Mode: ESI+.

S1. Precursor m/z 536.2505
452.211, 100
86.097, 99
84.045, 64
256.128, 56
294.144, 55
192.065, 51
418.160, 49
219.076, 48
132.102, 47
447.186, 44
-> Fragments with one fitting formula: 86.097 C5H12N+, 84.045 C4H6NO+. Often a marker: 86.097 (leucine or isoleucine immonium), 84.045 (glutamate or glutamine fragment); isomers are possible. Eluted at 0.9 min.

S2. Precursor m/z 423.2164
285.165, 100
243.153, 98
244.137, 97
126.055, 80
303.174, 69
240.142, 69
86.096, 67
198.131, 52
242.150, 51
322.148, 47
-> Ion formula probably C17H32N3O9+. What was isolated is the M+1 isotope of that ion. Eluted at 1.3 min.

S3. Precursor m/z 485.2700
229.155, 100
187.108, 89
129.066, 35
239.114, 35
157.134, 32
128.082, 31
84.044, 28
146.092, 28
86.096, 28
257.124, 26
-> Likely formula C21H36N6O7 ([M+H]+, ion C21H37N6O7+). Eluted at 1.4 min.
Peaks: m/z 84.044 C4H6NO+ | m/z 86.096 C5H12N+ | m/z 128.082 C5H10N3O+ | m/z 129.066 C5H9N2O2+ | m/z 146.092 C5H12N3O2+ | m/z 157.134 C8H17N2O+ | m/z 187.108 C8H15N2O3+ | m/z 229.155 C11H21N2O3+ | m/z 239.114 C10H15N4O3+ | m/z 257.124 C10H17N4O4+

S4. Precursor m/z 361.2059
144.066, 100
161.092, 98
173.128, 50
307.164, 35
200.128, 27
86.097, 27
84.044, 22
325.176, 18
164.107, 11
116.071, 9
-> Likely formula C15H28N4O6 ([M+H]+, ion C15H29N4O6+). A better scan would help confirm this. Eluted at 1.4 min.
Peaks: m/z 84.044 C4H6NO+ | m/z 86.097 C5H12N+ | m/z 116.071 C5H10NO2+ | m/z 144.066 C6H10NO3+ | m/z 161.092 C6H13N2O3+ | m/z 164.107 C10H14NO+ | m/z 173.128 C8H17N2O2+ | m/z 200.128 C10H18NO3+

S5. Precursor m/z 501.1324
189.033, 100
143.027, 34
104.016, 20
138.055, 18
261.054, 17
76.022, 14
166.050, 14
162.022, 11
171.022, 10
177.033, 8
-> Ion formula probably C19H25N4O10S+. Eluted at 1.5 min.
Peaks: m/z 76.022 C2H6NS+ | m/z 104.016 C3H6NOS+ | m/z 138.055 C7H8NO2+ | m/z 143.027 C5H7N2OS+ | m/z 162.022 C5H8NO3S+ | m/z 166.050 C8H8NO3+

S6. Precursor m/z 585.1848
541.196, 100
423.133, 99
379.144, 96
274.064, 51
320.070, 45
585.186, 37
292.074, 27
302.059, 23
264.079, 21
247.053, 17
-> Losses from the precursor: CO2 to 541.196, C6H10O5 to 423.133. Eluted at 1.5 min.

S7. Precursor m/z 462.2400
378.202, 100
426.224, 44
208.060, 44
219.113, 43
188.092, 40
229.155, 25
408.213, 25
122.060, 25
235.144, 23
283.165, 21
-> Ion formula probably C20H36N3O9+. A better scan would help confirm this. Eluted at 1.5 min.
Peaks: m/z 122.060 C7H8NO+ | m/z 188.092 C8H14NO4+ | m/z 208.060 C10H10NO4+ | m/z 219.113 C12H15N2O2+ | m/z 229.155 C11H21N2O3+ | m/z 235.144 C13H19N2O2+ | m/z 283.165 C14H23N2O4+ | m/z 378.202 C19H28N3O5+ loss of CH8O4 | m/z 408.213 C20H30N3O6+ loss of 3 H2O | m/z 426.224 C20H32N3O7+ loss of 2 H2O

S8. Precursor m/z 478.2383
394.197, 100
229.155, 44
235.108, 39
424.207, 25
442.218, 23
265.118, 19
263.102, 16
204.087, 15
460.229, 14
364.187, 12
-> Ion formula probably C20H36N3O10+. Eluted at 1.5 min.
Ranked candidates for C20H35N3O10 [M+H]+: CC(C)CC(NC(=O)C1CCCN1C(=O)C(CO)NCC(=O)C(O)C(O)C(O)CO)C(=O)O (in silico): 0.06 | CCC(C)C(NC(=O)C1CCCN1C(=O)C(CO)NCC(=O)C(O)C(O)C(O)CO)C(=O)O (in silico): 0.04 | not listed: 0.90
Peaks: m/z 204.087 C8H14NO5+ | m/z 229.155 C11H21N2O3+ | m/z 235.108 C12H15N2O3+ | m/z 364.187 C18H26N3O5+ | m/z 394.197 C19H28N3O6+ loss of CH8O4 | m/z 424.207 C20H30N3O7+ loss of 3 H2O | m/z 442.218 C20H32N3O8+ loss of 2 H2O | m/z 460.229 C20H34N3O9+ loss of H2O

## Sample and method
Sample origin: Zea mays, Bacillus subtilis
Acquired on: Q-Exactive
Preparation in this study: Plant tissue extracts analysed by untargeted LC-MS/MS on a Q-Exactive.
Sample: time: time point T3; material: seed
Title: Corn Time Laps II
Keywords: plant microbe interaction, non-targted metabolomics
